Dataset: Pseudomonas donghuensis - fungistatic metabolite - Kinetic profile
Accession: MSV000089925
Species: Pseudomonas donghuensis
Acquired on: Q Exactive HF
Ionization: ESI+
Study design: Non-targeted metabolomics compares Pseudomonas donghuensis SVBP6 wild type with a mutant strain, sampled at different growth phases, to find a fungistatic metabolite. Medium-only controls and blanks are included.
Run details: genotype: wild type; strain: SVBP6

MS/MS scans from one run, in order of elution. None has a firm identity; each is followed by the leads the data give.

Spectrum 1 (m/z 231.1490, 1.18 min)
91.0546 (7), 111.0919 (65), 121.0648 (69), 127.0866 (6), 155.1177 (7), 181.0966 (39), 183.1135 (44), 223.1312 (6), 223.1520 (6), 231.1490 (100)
Tentative composition C14H19N2O+.
Assigned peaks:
  91.0546 C7H7+ (loss of C7H12N2O)
  111.0919 C6H11N2+ (loss of C8H8O)
  121.0648 C8H9O+ (loss of C6H10N2)
  127.0866 C6H11N2O+ (loss of C8H8)
  155.1177 C8H15N2O+ (loss of C6H4)
  231.1490 precursor

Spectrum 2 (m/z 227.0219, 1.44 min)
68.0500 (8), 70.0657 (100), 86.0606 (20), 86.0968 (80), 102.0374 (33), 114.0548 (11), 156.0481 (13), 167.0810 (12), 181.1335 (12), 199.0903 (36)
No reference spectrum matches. No formula scored well. Fragments with one fitting formula: 68.0500 C4H6N+.

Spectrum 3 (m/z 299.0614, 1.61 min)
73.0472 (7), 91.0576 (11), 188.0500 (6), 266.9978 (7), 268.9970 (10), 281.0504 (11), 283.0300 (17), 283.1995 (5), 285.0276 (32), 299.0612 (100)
Likely metal adduct ion.
